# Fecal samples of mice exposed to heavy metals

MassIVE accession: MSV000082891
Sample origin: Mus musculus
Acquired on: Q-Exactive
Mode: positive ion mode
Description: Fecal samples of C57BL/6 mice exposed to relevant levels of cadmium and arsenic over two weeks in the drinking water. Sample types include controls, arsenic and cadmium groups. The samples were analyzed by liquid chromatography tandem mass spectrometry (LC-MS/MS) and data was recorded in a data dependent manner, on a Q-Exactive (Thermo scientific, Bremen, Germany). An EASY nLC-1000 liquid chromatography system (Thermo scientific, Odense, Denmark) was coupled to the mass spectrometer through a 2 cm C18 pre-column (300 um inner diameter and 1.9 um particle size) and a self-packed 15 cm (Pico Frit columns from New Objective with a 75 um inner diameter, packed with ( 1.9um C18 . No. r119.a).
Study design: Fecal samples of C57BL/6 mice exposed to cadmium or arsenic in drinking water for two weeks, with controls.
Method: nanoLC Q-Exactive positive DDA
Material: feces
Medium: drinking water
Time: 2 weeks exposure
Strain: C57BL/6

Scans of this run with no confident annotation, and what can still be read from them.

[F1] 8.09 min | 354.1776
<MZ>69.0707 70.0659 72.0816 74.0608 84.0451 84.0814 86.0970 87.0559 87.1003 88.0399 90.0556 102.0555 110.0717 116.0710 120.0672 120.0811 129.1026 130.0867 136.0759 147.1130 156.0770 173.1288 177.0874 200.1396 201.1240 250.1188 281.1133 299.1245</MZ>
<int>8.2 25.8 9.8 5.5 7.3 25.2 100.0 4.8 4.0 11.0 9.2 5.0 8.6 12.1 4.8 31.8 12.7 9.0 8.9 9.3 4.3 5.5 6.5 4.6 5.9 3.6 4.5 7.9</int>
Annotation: Fragments with one fitting formula: 147.1130 C6H15N2O2+, 130.0867 C6H12NO2+, 120.0811 C8H10N+, 116.0710 C5H10NO2+, 110.0717 C5H8N3+, 102.0555 C4H8NO2+, 90.0556 C3H8NO2+, 88.0399 C3H6NO2+, 86.0970 C5H12N+, 84.0814 C5H10N+, 84.0451 C4H6NO+, 74.0608 C3H8NO+, 72.0816 C4H10N+, 70.0659 C4H8N+, 69.0707 C5H9+. Possible markers: 120.0811 (phenylalanine immonium), 86.0970 (leucine or isoleucine immonium), 84.0814 (lysine or pipecolate immonium). Formula candidates: C15H24N5O5+ 0.39. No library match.

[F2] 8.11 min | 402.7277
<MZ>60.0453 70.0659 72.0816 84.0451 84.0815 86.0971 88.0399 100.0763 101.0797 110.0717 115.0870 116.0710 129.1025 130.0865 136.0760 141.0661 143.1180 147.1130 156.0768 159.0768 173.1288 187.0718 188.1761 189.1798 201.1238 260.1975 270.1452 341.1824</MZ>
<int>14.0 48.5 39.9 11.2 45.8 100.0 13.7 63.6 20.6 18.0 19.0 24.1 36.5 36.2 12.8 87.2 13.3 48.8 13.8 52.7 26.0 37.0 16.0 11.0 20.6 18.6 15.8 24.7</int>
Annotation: Fragments with one fitting formula: 159.0768 C6H11N2O3+, 156.0768 C6H10N3O2+, 147.1130 C6H15N2O2+, 141.0661 C6H9N2O2+, 116.0710 C5H10NO2+, 115.0870 C5H11N2O+, 110.0717 C5H8N3+, 100.0763 C5H10NO+, 88.0399 C3H6NO2+, 86.0971 C5H12N+, 84.0815 C5H10N+, 84.0451 C4H6NO+, 72.0816 C4H10N+, 70.0659 C4H8N+, 60.0453 C2H6NO+. Possible markers: 110.0717 (histidine immonium), 86.0971 (leucine or isoleucine immonium), 84.0815 (lysine or pipecolate immonium). Formula: undetermined. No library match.

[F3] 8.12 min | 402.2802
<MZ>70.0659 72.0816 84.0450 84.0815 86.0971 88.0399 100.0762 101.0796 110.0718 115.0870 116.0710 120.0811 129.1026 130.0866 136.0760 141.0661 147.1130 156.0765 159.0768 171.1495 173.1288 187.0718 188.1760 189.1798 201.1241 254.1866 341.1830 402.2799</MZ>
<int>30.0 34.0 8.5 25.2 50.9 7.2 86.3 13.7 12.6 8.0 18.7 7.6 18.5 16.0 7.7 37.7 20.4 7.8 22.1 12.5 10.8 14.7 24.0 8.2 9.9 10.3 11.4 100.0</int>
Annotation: C19H37N4O5+; most likely C19H36N4O5 as [M+H]+. No structure assigned. The selected precursor is its M+1 isotope peak.

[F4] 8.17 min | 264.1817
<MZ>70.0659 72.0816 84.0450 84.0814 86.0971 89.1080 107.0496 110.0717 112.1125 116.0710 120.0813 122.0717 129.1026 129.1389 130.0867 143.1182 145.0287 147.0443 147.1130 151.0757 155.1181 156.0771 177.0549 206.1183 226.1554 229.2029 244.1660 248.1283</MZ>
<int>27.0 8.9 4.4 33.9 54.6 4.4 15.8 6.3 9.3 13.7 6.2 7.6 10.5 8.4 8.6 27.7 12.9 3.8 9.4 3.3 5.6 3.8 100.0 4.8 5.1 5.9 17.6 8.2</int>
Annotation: Fragments with one fitting formula: 130.0867 C6H12NO2+, 129.1389 C7H17N2+, 129.1026 C6H13N2O+, 122.0717 C6H8N3+, 116.0710 C5H10NO2+, 112.1125 C7H14N+, 110.0717 C5H8N3+, 86.0971 C5H12N+, 84.0814 C5H10N+, 72.0816 C4H10N+, 70.0659 C4H8N+. Possible markers: 86.0971 (leucine or isoleucine immonium), 84.0814 (lysine or pipecolate immonium), 70.0659 (proline immonium). Formula: undetermined. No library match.

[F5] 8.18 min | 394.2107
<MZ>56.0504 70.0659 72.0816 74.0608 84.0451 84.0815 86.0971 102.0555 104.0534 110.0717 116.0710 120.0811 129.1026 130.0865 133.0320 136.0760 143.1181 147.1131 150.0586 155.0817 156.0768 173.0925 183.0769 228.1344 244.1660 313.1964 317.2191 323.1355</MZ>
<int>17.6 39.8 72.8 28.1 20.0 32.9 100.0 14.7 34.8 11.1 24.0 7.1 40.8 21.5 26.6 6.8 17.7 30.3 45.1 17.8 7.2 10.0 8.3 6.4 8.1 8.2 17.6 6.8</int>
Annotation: Fragments with one fitting formula: 173.0925 C7H13N2O3+, 156.0768 C6H10N3O2+, 147.1131 C6H15N2O2+, 120.0811 C8H10N+, 116.0710 C5H10NO2+, 110.0717 C5H8N3+, 102.0555 C4H8NO2+, 86.0971 C5H12N+, 84.0815 C5H10N+, 84.0451 C4H6NO+, 74.0608 C3H8NO+, 72.0816 C4H10N+, 70.0659 C4H8N+, 56.0504 C3H6N+. Possible markers: 86.0971 (leucine or isoleucine immonium), 84.0815 (lysine or pipecolate immonium), 84.0451 (glutamate or glutamine fragment). Formula: undetermined. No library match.

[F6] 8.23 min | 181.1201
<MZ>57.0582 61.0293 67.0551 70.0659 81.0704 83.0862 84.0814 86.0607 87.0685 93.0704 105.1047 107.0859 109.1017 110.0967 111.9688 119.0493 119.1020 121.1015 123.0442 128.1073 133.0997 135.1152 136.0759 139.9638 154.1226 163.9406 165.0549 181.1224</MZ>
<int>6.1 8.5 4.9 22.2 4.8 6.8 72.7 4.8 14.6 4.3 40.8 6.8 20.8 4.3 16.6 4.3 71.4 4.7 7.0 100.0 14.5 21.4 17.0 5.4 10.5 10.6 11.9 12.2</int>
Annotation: Neutral losses: CH2O2 to 135.1152. Fragments with one fitting formula: 109.1017 C8H13+, 107.0859 C8H11+, 83.0862 C6H11+, 61.0293 C2H5O2+. Formula: undetermined. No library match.

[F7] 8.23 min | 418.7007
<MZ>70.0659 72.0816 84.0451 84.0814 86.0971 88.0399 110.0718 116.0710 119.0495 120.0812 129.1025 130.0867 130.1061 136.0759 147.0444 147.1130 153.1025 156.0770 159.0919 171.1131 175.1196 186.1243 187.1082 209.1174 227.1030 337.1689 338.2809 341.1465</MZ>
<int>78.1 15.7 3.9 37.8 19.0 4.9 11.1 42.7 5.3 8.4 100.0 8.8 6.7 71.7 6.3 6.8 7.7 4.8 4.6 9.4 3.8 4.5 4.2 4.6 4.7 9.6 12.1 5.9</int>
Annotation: Fragments with one fitting formula: 147.1130 C6H15N2O2+, 130.0867 C6H12NO2+, 120.0812 C8H10N+, 116.0710 C5H10NO2+, 110.0718 C5H8N3+, 86.0971 C5H12N+, 84.0814 C5H10N+, 72.0816 C4H10N+, 70.0659 C4H8N+. Possible markers: 86.0971 (leucine or isoleucine immonium), 84.0814 (lysine or pipecolate immonium), 70.0659 (proline immonium). Formula: undetermined. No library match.

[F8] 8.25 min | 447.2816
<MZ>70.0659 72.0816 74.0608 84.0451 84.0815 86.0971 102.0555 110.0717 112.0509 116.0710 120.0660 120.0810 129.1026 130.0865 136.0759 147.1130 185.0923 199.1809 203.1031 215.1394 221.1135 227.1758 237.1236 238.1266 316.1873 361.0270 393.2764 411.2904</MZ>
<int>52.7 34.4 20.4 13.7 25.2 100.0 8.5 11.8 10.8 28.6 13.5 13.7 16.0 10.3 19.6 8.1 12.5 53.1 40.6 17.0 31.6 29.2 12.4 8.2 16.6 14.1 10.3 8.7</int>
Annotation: Tentative composition C20H39N4O7+.
Peaks:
- 70.0659 = C4H8N+
- 72.0816 = C4H10N+
- 74.0608 = C3H8NO+
- 84.0451 = C4H6NO+
- 84.0815 = C5H10N+
- 86.0971 = C5H12N+
- 102.0555 = C4H8NO2+
- 110.0717 = C5H8N3+
- 112.0509 = C4H6N3O+
- 116.0710 = C5H10NO2+
- 120.0660 = C4H10NO3+
- 120.0810 = C8H10N+
- 129.1026 = C6H13N2O+
- 130.0865 = C6H12NO2+
- 136.0759 = C8H10NO+
- 147.1130 = C6H15N2O2+
- 185.0923 = C8H13N2O3+
- 199.1809 = C11H23N2O+
- 203.1031 = C8H15N2O4+
- 215.1394 = C10H19N2O3+
- 221.1135 = C8H17N2O5+
- 227.1758 = C12H23N2O2+
- 237.1236 = C12H17N2O3+
- 316.1873 = C14H26N3O5+

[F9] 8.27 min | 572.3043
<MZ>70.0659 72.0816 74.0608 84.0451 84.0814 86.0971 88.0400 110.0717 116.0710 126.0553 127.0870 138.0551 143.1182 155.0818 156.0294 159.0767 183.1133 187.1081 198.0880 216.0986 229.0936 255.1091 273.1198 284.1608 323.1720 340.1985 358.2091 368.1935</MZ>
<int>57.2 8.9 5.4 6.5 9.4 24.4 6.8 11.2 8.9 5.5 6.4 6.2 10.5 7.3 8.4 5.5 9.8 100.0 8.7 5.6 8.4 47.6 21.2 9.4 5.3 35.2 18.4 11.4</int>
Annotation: Fragments with one fitting formula: 159.0767 C6H11N2O3+, 127.0870 C6H11N2O+, 116.0710 C5H10NO2+, 110.0717 C5H8N3+, 88.0400 C3H6NO2+, 86.0971 C5H12N+, 84.0814 C5H10N+, 84.0451 C4H6NO+, 74.0608 C3H8NO+, 72.0816 C4H10N+, 70.0659 C4H8N+. Possible markers: 86.0971 (leucine or isoleucine immonium), 70.0659 (proline immonium). Formula: undetermined. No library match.

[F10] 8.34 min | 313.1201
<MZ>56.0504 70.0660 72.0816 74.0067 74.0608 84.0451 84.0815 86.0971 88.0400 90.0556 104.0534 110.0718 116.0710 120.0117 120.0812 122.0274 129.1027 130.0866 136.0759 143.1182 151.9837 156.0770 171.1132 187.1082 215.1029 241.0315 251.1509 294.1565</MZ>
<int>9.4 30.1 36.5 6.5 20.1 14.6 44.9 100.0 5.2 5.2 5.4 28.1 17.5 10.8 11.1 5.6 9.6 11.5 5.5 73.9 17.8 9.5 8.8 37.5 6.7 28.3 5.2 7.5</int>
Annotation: Fragments with one fitting formula: 120.0812 C8H10N+, 116.0710 C5H10NO2+, 110.0718 C5H8N3+, 90.0556 C3H8NO2+, 88.0400 C3H6NO2+, 86.0971 C5H12N+, 84.0815 C5H10N+, 84.0451 C4H6NO+, 74.0608 C3H8NO+, 72.0816 C4H10N+, 70.0660 C4H8N+, 56.0504 C3H6N+. Possible markers: 110.0718 (histidine immonium), 86.0971 (leucine or isoleucine immonium), 84.0815 (lysine or pipecolate immonium). Formula: undetermined. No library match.

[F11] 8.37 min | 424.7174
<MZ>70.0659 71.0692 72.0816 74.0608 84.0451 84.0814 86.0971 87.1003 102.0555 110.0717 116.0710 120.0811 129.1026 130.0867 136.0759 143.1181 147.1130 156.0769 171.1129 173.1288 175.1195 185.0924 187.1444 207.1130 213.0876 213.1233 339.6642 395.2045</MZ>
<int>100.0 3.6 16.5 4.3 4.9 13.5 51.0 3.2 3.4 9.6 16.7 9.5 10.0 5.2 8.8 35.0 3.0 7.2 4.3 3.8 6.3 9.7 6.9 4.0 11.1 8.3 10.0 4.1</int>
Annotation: Fragments with one fitting formula: 156.0769 C6H10N3O2+, 130.0867 C6H12NO2+, 120.0811 C8H10N+, 116.0710 C5H10NO2+, 110.0717 C5H8N3+, 86.0971 C5H12N+, 84.0814 C5H10N+, 72.0816 C4H10N+, 70.0659 C4H8N+. Possible markers: 86.0971 (leucine or isoleucine immonium), 70.0659 (proline immonium). Formula: undetermined. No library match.

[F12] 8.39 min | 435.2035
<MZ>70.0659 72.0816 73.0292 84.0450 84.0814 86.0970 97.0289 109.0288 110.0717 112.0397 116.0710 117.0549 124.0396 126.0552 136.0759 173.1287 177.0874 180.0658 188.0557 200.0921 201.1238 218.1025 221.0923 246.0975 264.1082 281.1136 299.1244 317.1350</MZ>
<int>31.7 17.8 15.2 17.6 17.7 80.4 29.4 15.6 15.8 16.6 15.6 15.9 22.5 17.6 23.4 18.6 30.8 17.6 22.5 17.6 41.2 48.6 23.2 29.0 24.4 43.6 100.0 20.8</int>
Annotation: Fragments with one fitting formula: 117.0549 C5H9O3+, 116.0710 C5H10NO2+, 112.0397 C5H6NO2+, 110.0717 C5H8N3+, 109.0288 C6H5O2+, 97.0289 C5H5O2+, 86.0970 C5H12N+, 84.0814 C5H10N+, 84.0450 C4H6NO+, 73.0292 C3H5O2+, 72.0816 C4H10N+, 70.0659 C4H8N+. Possible markers: 110.0717 (histidine immonium), 86.0970 (leucine or isoleucine immonium), 84.0814 (lysine or pipecolate immonium). Formula: undetermined. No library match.

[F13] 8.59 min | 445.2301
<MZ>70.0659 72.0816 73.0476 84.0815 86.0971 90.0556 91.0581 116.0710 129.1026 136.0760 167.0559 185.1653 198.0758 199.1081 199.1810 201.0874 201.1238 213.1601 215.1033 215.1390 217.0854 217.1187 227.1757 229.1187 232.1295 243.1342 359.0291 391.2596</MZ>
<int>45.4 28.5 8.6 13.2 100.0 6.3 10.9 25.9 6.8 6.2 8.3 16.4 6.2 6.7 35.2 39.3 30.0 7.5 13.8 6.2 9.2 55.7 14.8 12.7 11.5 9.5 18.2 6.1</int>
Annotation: C19H33N4O8+; most likely C19H32N4O8 as [M+H]+. No structure assigned. Class: Polypeptides. This scan alone may not settle the call.
Peaks:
- 70.0659 = C4H8N+
- 72.0816 = C4H10N+
- 84.0815 = C5H10N+
- 86.0971 = C5H12N+
- 90.0556 = C3H8NO2+
- 116.0710 = C5H10NO2+
- 129.1026 = C6H13N2O+
- 136.0760 = C8H10NO+
- 167.0559 = C5H11O6+
- 185.1653 = C10H21N2O+
- 199.1081 = C9H15N2O3+
- 199.1810 = C11H23N2O+
- 201.0874 = C8H13N2O4+
- 201.1238 = C9H17N2O3+
- 213.1601 = C11H21N2O2+
- 215.1033 = C9H15N2O4+
- 215.1390 = C10H19N2O3+
- 217.1187 = C9H17N2O4+
- 227.1757 = C12H23N2O2+
- 229.1187 = C10H17N2O4+
- 232.1295 = C9H18N3O4+
- 243.1342 = C11H19N2O4+

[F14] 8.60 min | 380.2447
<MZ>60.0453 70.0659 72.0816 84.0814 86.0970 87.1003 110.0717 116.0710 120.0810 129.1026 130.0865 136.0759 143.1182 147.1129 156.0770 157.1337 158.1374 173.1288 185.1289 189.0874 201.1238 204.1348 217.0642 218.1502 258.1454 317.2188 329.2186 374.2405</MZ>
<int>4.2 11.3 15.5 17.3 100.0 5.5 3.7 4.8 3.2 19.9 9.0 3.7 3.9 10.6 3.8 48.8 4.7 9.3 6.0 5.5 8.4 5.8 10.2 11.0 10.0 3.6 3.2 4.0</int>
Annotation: Fragments with one fitting formula: 147.1129 C6H15N2O2+, 86.0970 C5H12N+, 84.0814 C5H10N+, 72.0816 C4H10N+, 70.0659 C4H8N+. Possible markers: 86.0970 (leucine or isoleucine immonium), 84.0814 (lysine or pipecolate immonium). Formula: undetermined. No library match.

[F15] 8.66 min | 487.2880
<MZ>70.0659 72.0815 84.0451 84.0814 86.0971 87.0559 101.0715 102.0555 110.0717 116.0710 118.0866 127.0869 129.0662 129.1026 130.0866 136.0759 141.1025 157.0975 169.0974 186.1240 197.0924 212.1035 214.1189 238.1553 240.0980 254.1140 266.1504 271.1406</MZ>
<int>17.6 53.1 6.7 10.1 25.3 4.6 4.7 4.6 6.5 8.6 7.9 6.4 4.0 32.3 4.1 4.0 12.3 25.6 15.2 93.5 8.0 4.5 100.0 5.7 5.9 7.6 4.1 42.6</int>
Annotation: Fragments with one fitting formula: 118.0866 C5H12NO2+, 116.0710 C5H10NO2+, 110.0717 C5H8N3+, 86.0971 C5H12N+, 84.0814 C5H10N+, 84.0451 C4H6NO+, 72.0815 C4H10N+, 70.0659 C4H8N+. Possible markers: 70.0659 (proline immonium). Formula candidates: C21H39N6O7+ 0.14. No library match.

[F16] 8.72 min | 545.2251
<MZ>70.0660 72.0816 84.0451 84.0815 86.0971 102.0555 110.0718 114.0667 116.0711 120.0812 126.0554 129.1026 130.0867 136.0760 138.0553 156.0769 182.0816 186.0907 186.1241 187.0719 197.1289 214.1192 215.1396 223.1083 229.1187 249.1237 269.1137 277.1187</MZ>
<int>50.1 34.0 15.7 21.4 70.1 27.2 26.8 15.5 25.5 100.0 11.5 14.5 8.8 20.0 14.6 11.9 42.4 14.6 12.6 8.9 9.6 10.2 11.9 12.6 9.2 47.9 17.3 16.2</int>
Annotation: Tentative composition C26H33N4O9+.
Peaks:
- 70.0660 = C4H8N+
- 72.0816 = C4H10N+
- 84.0451 = C4H6NO+
- 84.0815 = C5H10N+
- 86.0971 = C5H12N+
- 102.0555 = C4H8NO2+
- 110.0718 = C5H8N3+
- 114.0667 = C4H8N3O+
- 116.0711 = C5H10NO2+
- 120.0812 = C8H10N+
- 126.0554 = C6H8NO2+
- 129.1026 = C6H13N2O+
- 130.0867 = C6H12NO2+
- 136.0760 = C8H10NO+
- 138.0553 = C7H8NO2+
- 156.0769 = C6H10N3O2+
- 182.0816 = C9H12NO3+
- 186.0907 = C10H10N4+•
- 186.1241 = C8H16N3O2+
- 187.0719 = C7H11N2O4+
- 197.1289 = C10H17N2O2+
- 214.1192 = C9H16N3O3+
- 215.1396 = C10H19N2O3+
- 223.1083 = C11H15N2O3+
- 229.1187 = C10H17N2O4+
- 249.1237 = C13H17N2O3+
- 269.1137 = C12H17N2O5+
- 277.1187 = C14H17N2O4+

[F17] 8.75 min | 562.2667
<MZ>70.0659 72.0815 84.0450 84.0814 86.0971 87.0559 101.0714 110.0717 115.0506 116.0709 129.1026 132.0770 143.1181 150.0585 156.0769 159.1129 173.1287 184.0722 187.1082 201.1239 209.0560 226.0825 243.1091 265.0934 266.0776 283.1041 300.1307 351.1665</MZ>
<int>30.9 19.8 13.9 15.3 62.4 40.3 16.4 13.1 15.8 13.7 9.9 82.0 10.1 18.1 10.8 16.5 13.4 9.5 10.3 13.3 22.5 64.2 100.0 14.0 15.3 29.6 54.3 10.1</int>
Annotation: Fragments with one fitting formula: 156.0769 C6H10N3O2+, 116.0709 C5H10NO2+, 115.0506 C4H7N2O2+, 110.0717 C5H8N3+, 101.0714 C4H9N2O+, 87.0559 C3H7N2O+, 86.0971 C5H12N+, 84.0814 C5H10N+, 84.0450 C4H6NO+, 72.0815 C4H10N+, 70.0659 C4H8N+. Possible markers: 84.0814 (lysine or pipecolate immonium), 70.0659 (proline immonium). Formula: undetermined. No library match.

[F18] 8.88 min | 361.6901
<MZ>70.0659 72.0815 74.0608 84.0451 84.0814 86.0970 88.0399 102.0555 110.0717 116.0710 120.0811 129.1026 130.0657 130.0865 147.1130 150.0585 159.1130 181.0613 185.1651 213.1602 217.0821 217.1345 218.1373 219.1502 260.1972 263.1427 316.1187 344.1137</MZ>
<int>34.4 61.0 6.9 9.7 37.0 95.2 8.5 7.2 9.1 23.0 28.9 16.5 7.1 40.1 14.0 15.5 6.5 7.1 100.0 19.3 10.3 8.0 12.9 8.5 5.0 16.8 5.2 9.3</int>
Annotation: Fragments with one fitting formula: 147.1130 C6H15N2O2+, 130.0657 C9H8N+, 120.0811 C8H10N+, 116.0710 C5H10NO2+, 110.0717 C5H8N3+, 102.0555 C4H8NO2+, 88.0399 C3H6NO2+, 86.0970 C5H12N+, 84.0814 C5H10N+, 84.0451 C4H6NO+, 74.0608 C3H8NO+, 72.0815 C4H10N+, 70.0659 C4H8N+. Possible markers: 120.0811 (phenylalanine immonium), 86.0970 (leucine or isoleucine immonium), 84.0814 (lysine or pipecolate immonium). Formula: undetermined. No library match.

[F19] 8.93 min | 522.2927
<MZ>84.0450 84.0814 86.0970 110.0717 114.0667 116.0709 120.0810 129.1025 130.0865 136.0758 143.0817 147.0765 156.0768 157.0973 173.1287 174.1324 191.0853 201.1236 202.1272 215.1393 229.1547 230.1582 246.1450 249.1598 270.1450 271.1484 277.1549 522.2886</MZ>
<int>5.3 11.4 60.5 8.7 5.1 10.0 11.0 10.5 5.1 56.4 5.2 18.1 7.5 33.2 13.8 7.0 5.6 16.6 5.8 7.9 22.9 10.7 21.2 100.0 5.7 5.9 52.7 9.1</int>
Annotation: Tentative composition C25H40N5O7+.
Peaks:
- 84.0450 = C4H6NO+
- 84.0814 = C5H10N+
- 86.0970 = C5H12N+
- 110.0717 = C5H8N3+
- 114.0667 = C4H8N3O+
- 116.0709 = C5H10NO2+
- 120.0810 = C8H10N+
- 129.1025 = C6H13N2O+
- 130.0865 = C6H12NO2+
- 136.0758 = C8H10NO+
- 143.0817 = C6H11N2O2+
- 147.0765 = C5H11N2O3+
- 156.0768 = C6H10N3O2+
- 157.0973 = C7H13N2O2+
- 173.1287 = C8H17N2O2+
- 191.0853 = C15H11+
- 201.1236 = C9H17N2O3+
- 215.1393 = C10H19N2O3+
- 229.1547 = C11H21N2O3+
- 246.1450 = C10H20N3O4+
- 249.1598 = C14H21N2O2+
- 270.1450 = C12H20N3O4+
- 271.1484 = C21H19+
- 277.1549 = C15H21N2O3+
- 522.2886 = C25H40N5O7+ precursor
